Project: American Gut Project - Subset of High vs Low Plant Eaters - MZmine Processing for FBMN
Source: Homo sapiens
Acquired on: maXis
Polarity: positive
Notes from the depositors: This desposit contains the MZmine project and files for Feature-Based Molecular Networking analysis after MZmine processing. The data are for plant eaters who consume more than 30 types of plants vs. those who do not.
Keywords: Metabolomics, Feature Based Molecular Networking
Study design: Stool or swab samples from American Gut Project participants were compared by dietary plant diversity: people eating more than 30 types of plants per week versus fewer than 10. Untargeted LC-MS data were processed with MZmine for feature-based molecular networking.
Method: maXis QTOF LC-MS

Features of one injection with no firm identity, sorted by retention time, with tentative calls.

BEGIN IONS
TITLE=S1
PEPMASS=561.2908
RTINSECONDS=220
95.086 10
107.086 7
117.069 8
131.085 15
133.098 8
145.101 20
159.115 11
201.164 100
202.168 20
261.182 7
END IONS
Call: Ion formula probably C27H45O12+. Another ion of the same compound would help confirm this.
Assigned peaks: m/z 95.086 C7H11+; m/z 107.086 C8H11+; m/z 117.069 C9H9+; m/z 131.085 C10H11+; m/z 145.101 C11H13+; m/z 159.115 C12H15+; m/z 201.164 C15H21+

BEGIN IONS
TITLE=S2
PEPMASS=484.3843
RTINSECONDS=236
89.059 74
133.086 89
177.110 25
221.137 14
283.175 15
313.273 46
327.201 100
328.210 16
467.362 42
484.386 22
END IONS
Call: Ion formula probably C24H54NO8+.
Ranked candidates for C24H50O8 [M+NH4]+: CCCCCCCCCCOCCOCCOCCOCCOCCOCCOCCO 33%; something else 67%
Assigned peaks: m/z 89.059 C4H9O2+; m/z 133.086 C6H13O3+; m/z 221.137 C10H21O5+; m/z 283.175 C12H27O7+; m/z 327.201 C14H31O8+ loss of C10H23N; m/z 484.386 precursor

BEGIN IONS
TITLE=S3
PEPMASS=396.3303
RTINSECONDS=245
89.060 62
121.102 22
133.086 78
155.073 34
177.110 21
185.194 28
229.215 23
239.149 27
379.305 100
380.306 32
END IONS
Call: Ion formula probably C20H46NO6+.

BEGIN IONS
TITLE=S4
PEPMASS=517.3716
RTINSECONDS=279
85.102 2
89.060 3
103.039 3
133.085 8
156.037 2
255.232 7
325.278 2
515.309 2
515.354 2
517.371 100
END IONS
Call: Ion formula probably C26H54NaO8+. Another ion of the same compound would help confirm this.

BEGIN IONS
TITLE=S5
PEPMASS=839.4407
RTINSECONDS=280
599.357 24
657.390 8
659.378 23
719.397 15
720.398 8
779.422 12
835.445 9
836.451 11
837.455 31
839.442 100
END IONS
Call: Precursor loses C6H12O6 to 659.378. Formula: undetermined. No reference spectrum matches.

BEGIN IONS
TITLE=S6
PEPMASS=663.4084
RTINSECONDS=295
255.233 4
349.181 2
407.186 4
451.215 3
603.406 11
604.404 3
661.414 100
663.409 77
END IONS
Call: Ion formula probably C32H64KO11+. Another ion of the same compound would help confirm this.

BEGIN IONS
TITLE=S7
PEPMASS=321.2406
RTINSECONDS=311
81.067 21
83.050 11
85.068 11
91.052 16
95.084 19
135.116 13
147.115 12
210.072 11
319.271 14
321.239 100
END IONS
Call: Composition C18H34NaO3+; not identified further. Another ion of the same compound would help confirm this.

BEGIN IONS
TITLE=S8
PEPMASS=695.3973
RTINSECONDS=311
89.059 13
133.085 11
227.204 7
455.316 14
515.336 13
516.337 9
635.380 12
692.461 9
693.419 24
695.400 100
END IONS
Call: Low-mass fragments fit 89.059 C4H9O2+. Possible markers: 89.059 (polyethylene glycol unit). Formula: undetermined. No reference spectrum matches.

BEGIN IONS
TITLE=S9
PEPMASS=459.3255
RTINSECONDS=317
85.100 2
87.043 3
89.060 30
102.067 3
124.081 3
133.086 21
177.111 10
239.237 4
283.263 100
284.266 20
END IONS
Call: Low-mass fragments fit 133.086 C6H13O3+, 89.060 C4H9O2+. Possible markers: 133.086 (polyethylene glycol unit), 89.060 (polyethylene glycol unit). Formula: undetermined. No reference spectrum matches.

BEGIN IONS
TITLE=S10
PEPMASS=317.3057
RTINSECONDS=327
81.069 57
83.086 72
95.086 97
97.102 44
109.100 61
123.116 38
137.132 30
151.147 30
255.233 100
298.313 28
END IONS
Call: Ion C19H41O3+, likely [M+H]+ of C19H40O3; structure open. Class: Fatty Acyls.
Assigned peaks: m/z 81.069 C6H9+; m/z 83.086 C6H11+; m/z 97.102 C7H13+; m/z 109.100 C8H13+; m/z 123.116 C9H15+ loss of C10H26O3; m/z 137.132 C10H17+ loss of C9H24O3; m/z 151.147 C11H19+ loss of C8H22O3

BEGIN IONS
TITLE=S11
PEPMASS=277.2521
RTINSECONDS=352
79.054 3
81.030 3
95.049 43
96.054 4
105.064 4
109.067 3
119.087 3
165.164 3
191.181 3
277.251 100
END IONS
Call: Ion formula probably C19H33O+. Another ion of the same compound would help confirm this.
Assigned peaks: m/z 79.054 C6H7+ loss of C13H26O; m/z 95.049 C6H7O+ loss of C13H26; m/z 165.164 C12H21+ loss of C7H12O; m/z 277.251 precursor

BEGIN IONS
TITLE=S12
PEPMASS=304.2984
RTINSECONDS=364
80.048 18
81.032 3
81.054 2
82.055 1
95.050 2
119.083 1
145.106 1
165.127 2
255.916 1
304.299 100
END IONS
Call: Ion formula probably C21H38N+.

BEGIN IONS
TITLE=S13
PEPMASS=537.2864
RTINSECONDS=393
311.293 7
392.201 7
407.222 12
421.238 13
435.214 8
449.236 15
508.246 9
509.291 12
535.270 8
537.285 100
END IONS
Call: Ion C33H37N4O3+, likely [M+H]+ of C33H36N4O3; structure open. Class: Tetrapyrroles and derivatives. This scan alone may not settle the call.
Assigned peaks: m/z 392.201 C28H26NO+ loss of C5H11N3O2; m/z 407.222 C27H27N4+ loss of C6H10O3; m/z 421.238 C28H29N4+ loss of C5H8O3; m/z 435.214 C28H27N4O+ loss of C5H10O2; m/z 449.236 C31H31NO2+•; m/z 508.246 C31H32N4O3+•; m/z 509.291 C32H37N4O2+ loss of CO; m/z 537.285 precursor

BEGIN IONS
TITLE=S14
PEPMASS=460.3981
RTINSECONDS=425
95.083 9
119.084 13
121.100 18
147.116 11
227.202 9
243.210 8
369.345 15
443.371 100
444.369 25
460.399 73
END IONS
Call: Precursor loses NH3 to 443.371. Ranked ion formulas (unconfirmed): C26H54NO5+ 0.80. If right, neutral C26H50O5, [M+NH4]+. If C26H54NO5+: assigned ions: 444.369 C25H50NO5+, 443.371 C26H51O5+, 243.210 C18H27+, 147.116 C11H15+, 121.100 C9H13+, 119.084 C9H11+. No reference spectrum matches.

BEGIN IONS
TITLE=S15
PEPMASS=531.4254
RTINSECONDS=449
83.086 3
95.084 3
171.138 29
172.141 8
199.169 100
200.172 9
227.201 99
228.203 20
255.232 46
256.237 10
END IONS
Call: Ion formula probably C30H59O7+.
Ranked candidates for C30H58O7 [M+H]+: CCCCCCCCCCCC(=O)OCCOCCOCCOCCOC(=O)CCCCCCCCC 48%; something else 52%
Assigned peaks: m/z 171.138 C10H19O2+; m/z 199.169 C12H23O2+; m/z 227.201 C14H27O2+; m/z 255.232 C16H31O2+
